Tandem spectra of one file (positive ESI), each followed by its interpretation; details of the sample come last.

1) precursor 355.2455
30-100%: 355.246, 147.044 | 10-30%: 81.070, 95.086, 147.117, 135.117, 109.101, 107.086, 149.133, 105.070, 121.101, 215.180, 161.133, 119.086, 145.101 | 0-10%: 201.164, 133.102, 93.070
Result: Low-mass fragments fit 161.133 C12H17+, 149.133 C11H17+, 147.117 C11H15+, 145.101 C11H13+, 135.117 C10H15+, 133.102 C10H13+, 121.101 C9H13+, 119.086 C9H11+, 109.101 C8H13+, 107.086 C8H11+, 105.070 C8H9+, 95.086 C7H11+, 93.070 C7H9+, 81.070 C6H9+. Candidate ion formulas, none certain: C18H36NaO5+, score 0.14. It comes off at 231 s.

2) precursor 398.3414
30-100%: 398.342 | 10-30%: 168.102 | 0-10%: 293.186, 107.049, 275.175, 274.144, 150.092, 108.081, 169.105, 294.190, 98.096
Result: Ion formula probably C27H44NO+. Another ion of the same compound would help confirm this. It comes off at 232 s.

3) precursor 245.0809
30-100%: 161.060 [C10H9O2+ (C4H4O2 lost)], 226.180, 175.076 [C11H11O2+ (C3H2O2 lost)] | 10-30%: 180.175, 227.184, 163.148, 162.063 | 0-10%: 208.170, 81.070 [C6H9+], 245.081 [C14H13O4+ precursor], 83.086, 95.086, 181.178, 121.101, 107.086, 181.159, 124.087, 97.101
Result: The ion is C14H13O4+. This scan alone may not settle the call. Estimated probability 0.98. It comes off at 233 s.
Ranked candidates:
- 0.08 COc1cc(C=CC2CC(O)=CC(=O)O2)ccc1O as [M+H-H2O]+
- 0.03 COc1ccc(C=Cc2cc(=O)cc(O)o2)cc1 as [M+H]+ (in silico)
- 0.89 something else

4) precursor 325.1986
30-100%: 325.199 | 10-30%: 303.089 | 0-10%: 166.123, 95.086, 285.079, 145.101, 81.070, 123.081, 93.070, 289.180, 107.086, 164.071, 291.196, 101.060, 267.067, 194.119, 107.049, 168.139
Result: Low-mass fragments fit 168.139 C10H18NO+, 166.123 C10H16NO+, 145.101 C11H13+, 123.081 C8H11O+, 107.086 C8H11+, 107.049 C7H7O+, 101.060 C5H9O2+, 95.086 C7H11+, 93.070 C7H9+, 81.070 C6H9+. It comes off at 235 s.

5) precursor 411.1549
30-100%: 188.071 [C11H10NO2+], 337.119 [C19H17N2O4+ (C3H6O2 lost)], 351.134 [C20H19N2O4+ (C2H4O2 lost)], 146.060 [C9H8NO+], 70.065 [C4H8N+], 59.050 [C3H7O+], 182.118 [C10H16NO2+], 164.071 [C9H10NO2+] | 10-30%: 341.248, 107.049 [C7H7O+], 154.123 [C9H16NO+], 81.070 [C6H9+], 147.081 [C10H11O+], 121.065 [C8H9O+], 288.123 [C16H18NO4+], 338.122, 359.257, 352.137
Result: Ion formula probably C22H23N2O6+. Estimated probability 0.53. It comes off at 236 s.

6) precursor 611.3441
30-100%: 168.102 [C9H14NO2+], 293.186 [C16H25N2O3+], 150.092 [C9H12NO+] | 10-30%: 180.102 [C10H14NO2+], 275.176 [C16H23N2O2+], 108.081 [C7H10N+] | 0-10%: 194.082 [C10H12NO3+], 169.105, 294.190, 319.165 [C17H23N2O4+], 126.091 [C7H12NO+], 276.179, 89.060
Result: Ion formula probably C33H47N4O7+. Class: Tetrapyrroles and derivatives. Estimated probability 0.85. It comes off at 237 s.

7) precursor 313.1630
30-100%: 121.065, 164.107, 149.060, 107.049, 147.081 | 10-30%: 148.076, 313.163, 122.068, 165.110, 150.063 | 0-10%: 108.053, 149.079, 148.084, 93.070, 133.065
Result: Ion formula probably C19H22NO3+. What was isolated is the M+1 isotope of that ion. Estimated probability 0.61. It comes off at 237 s.

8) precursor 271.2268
30-100%: 97.101 [C7H13+], 69.070 [C5H9+], 95.086 [C7H11+], 81.070 [C6H9+], 83.086 [C6H11+], 121.101 [C9H13+], 109.101 [C8H13+], 135.117 [C10H15+], 217.195 [C16H25+ (3 H2O lost)], 235.206 [C16H27O+ (2 H2O lost)], 133.101 [C10H13+], 55.055 [C4H7+], 111.117 [C8H15+], 228.196, 67.055 [C5H7+], 147.117 [C11H15+] | 10-30%: 93.070 [C7H9+], 119.086 [C9H11+]
Result: The ion is C16H31O3+. Estimated probability 1.00. It comes off at 239 s.

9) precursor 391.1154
30-100%: 149.024 [C8H5O3+], 391.115 [C21H20NaO6+ precursor] | 10-30%: 71.086 [C5H11+] | 0-10%: 167.034 [C8H7O4+], 57.070 [C4H9+], 150.027, 374.305, 357.279
Result: Ion C21H20NaO6+, likely [M+Na]+ of C21H20O6; structure open. Estimated probability 0.88. It comes off at 240 s.
Ranked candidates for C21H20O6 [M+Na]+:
- 0.18 curcumin, COc1cc(C=CC(=O)CC(=O)C=Cc2ccc(O)c(OC)c2)ccc1O
- 0.82 something else

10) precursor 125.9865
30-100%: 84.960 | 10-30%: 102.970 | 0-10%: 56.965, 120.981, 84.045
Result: Likely calcium adduct ion: CaC3H4NO2+. Estimated probability 0.65. It comes off at 240 s.

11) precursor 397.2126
30-100%: 272.128 [C16H18NO3+] | 10-30%: 273.132, 126.092 [C7H12NO+] | 0-10%: 83.086 [C6H11+], 55.055 [C4H7+]
Result: Ion formula probably C23H29N2O4+. Estimated probability 0.67. It comes off at 240 s.

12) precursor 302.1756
30-100%: 302.175 [C18H24NO3+ precursor] | 10-30%: 123.044 [C7H7O2+], 86.097 [C5H12N+], 112.076 [C6H10NO+], 243.149 | 0-10%: 179.131 [C11H17NO+•], 249.185, 217.086 [C13H13O3+ (C5H11N lost)], 81.070 [C6H9+], 95.086 [C7H11+], 84.081 [C5H10N+], 189.092 [C12H13O2+], 138.092 [C8H12NO+], 121.102 [C9H13+], 180.139 [C11H18NO+], 69.070 [C5H9+], 119.086 [C9H11+], 180.102 [C10H14NO2+]
Result: Ion C18H24NO3+, likely [M+H]+ of C18H23NO3; structure open. Estimated probability 0.88. It comes off at 241 s.
Ranked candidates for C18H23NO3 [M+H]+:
- 0.22 O=C(C=CC=CCCc1ccc(O)c(O)c1)N1CCCCC1 (in silico)
- 0.78 something else

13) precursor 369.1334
30-100%: 177.055 [C10H9O3+ feruloyl acylium] | 10-30%: 145.029 [C9H5O2+], 178.058 | 0-10%: 285.112 [C17H17O4+ (C4H4O2 lost)], 161.060 [C10H9O2+], 218.081, 175.076
Result: Likely curcumin, COc1cc(C=CC(=O)CC(=O)C=Cc2ccc(O)c(OC)c2)ccc1O (C21H20O6, [M+H]+). Estimated probability 0.85. It comes off at 243 s.
Ranked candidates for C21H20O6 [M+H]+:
- 0.85 curcumin, COc1cc(C=CC(=O)CC(=O)C=Cc2ccc(O)c(OC)c2)ccc1O
- 0.15 something else

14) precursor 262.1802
30-100%: 86.097 [C5H12N+], 262.180 [C16H24NO2+ precursor] | 0-10%: 120.081 [C8H10N+], 166.086 [C9H12NO2+ (C7H12 lost)], 90.977, 133.065 [C9H9O+], 87.100, 177.091 [C11H13O2+ (C5H11N lost)]
Result: Ion C16H24NO2+, likely [M+H]+ of C16H23NO2; structure open. Estimated probability 0.73. It comes off at 243 s.
Ranked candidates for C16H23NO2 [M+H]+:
- 0.15 O=C(CCCCc1ccc(O)cc1)N1CCCCC1 (in silico)
- 0.03 5-(2-hydroxyphenyl)-1-piperidin-1-ylpentan-1-one, O=C(CCCCc1ccccc1O)N1CCCCC1
- 0.82 something else

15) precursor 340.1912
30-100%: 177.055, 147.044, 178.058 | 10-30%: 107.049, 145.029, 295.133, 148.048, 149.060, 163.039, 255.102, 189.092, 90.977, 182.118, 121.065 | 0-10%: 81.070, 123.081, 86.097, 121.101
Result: Precursor loses C2H7N to 295.133. Low-mass fragments fit 123.081 C8H11O+, 121.101 C9H13+, 121.065 C8H9O+, 107.049 C7H7O+, 86.097 C5H12N+, 81.070 C6H9+. It comes off at 243 s.

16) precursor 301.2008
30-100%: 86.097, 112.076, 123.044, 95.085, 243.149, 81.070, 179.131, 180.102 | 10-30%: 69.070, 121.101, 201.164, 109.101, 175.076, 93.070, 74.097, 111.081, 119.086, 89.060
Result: Low-mass fragments fit 121.101 C9H13+, 112.076 C6H10NO+, 111.081 C7H11O+, 109.101 C8H13+, 95.085 C7H11+, 93.070 C7H9+, 89.060 C4H9O2+, 86.097 C5H12N+, 81.070 C6H9+, 74.097 C4H12N+, 69.070 C5H9+. Commonly read as 89.060 (polyethylene glycol unit), 86.097 (leucine or isoleucine immonium), though other structures fit. It comes off at 244 s.

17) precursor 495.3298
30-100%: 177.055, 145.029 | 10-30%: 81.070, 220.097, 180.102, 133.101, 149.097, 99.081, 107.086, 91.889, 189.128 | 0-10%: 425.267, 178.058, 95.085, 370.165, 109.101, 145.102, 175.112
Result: Low-mass fragments fit 149.097 C10H13O+, 145.102 C11H13+, 133.101 C10H13+, 109.101 C8H13+, 107.086 C8H11+, 99.081 C6H11O+, 95.085 C7H11+, 81.070 C6H9+. It comes off at 245 s.

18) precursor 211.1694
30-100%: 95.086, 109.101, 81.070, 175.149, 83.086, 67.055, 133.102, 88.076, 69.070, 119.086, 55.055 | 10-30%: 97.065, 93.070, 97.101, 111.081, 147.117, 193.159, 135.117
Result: Precursor loses H2O to 193.159, 2 H2O to 175.149. Low-mass fragments fit 135.117 C10H15+, 111.081 C7H11O+, 109.101 C8H13+, 97.101 C7H13+, 97.065 C6H9O+, 95.086 C7H11+, 93.070 C7H9+, 83.086 C6H11+, 81.070 C6H9+, 69.070 C5H9+, 67.055 C5H7+, 55.055 C4H7+. It comes off at 246 s.

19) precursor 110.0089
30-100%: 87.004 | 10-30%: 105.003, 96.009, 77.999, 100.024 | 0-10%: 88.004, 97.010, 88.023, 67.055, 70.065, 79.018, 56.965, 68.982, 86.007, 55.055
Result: Likely magnesium adduct ion: MgC3H4NO2+. Estimated probability 0.94. It comes off at 247 s.

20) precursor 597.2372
30-100%: 597.237 [C33H35FN2NaO6+ precursor] | 10-30%: 180.102, 346.185 [C23H23FN2+•], 488.184 | 0-10%: 86.096 [C5H12N+], 166.087, 345.180, 535.234, 471.267, 89.060, 406.183 [C25H25FNO3+], 147.044 [C9H7O2+], 83.086 [C6H11+], 382.913, 177.055, 137.060, 333.835, 151.040
Result: Likely para-Hydroxyatorvastatin, CC(C)c1c(C(=O)Nc2ccc(O)cc2)c(-c2ccccc2)c(-c2ccc(F)cc2)n1CCC(O)CC(O)CC(=O)O (C33H35FN2O6, [M+Na]+). Class: Pyrroles. Another ion of the same compound would help confirm this. Estimated probability 0.78. It comes off at 248 s.

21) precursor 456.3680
30-100%: 385.310 [C26H41O2+ (H9NO3 lost)], 386.314, 129.091 [C7H13O2+], 403.321 [C26H43O3+ (2 H2O + NH3 lost)] | 10-30%: 367.300 [C26H39O+ (H11NO4 lost)], 349.289, 253.195, 323.274 [C24H35+], 404.324 | 0-10%: 159.117 [C12H15+], 213.164 [C16H21+], 145.101 [C11H13+], 95.086 [C7H11+], 227.179 [C17H23+], 215.179 [C16H23+], 147.117 [C11H15+], 111.081 [C7H11O+], 81.070 [C6H9+]
Result: [M+NH4]+ of C26H46O5; a weak lead is CC(O)C(O)CCC(C)C1CCC2C3C(O)CC4CC(O)CCC4(C)C3CC(O)C12C or something close to it. Estimated probability 0.52. It comes off at 249 s.
Ranked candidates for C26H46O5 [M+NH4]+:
- 0.22 CC(O)C(O)CCC(C)C1CCC2C3C(O)CC4CC(O)CCC4(C)C3CC(O)C12C
- 0.13 CC(CCC(O)CCO)C1CCC2C3C(O)CC4CC(O)CCC4(C)C3CC(O)C12C
- 0.65 something else

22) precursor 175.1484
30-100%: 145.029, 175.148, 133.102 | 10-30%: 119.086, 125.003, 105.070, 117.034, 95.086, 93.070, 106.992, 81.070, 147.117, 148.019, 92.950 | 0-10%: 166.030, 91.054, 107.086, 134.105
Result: The ion is C13H19+. May be an in-source fragment. It comes off at 249 s.

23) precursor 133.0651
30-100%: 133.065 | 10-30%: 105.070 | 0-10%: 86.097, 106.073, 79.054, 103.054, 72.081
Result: Precursor loses CO to 105.070. Low-mass fragments fit 105.070 C8H9+, 86.097 C5H12N+. It comes off at 250 s.

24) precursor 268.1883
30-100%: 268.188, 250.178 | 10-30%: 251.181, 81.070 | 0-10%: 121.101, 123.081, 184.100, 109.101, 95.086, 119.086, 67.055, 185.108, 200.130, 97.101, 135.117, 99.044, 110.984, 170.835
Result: Precursor loses H2O to 250.178. Low-mass fragments fit 97.101 C7H13+, 67.055 C5H7+. Candidate ion formulas, none certain: C13H27NNaO3+, score 0.27. It comes off at 252 s.

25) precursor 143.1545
30-100%: 114.115, 121.966, 100.112 [C6H14N+ (C2H5N lost)], 84.960, 72.081 [C4H10N+ (C4H9N lost)] | 10-30%: 143.155 [C8H19N2+ precursor], 120.024, 103.956, 79.018, 98.096 [C6H12N+ (C2H7N lost)], 102.970 | 0-10%: 85.076 [C4H9N2+ (C4H10 lost)], 122.019, 98.060, 62.929, 88.023, 115.119, 70.013
Result: Ion C8H19N2+, likely [M+H]+ of C8H18N2; structure open. Estimated probability 0.73. It comes off at 252 s.

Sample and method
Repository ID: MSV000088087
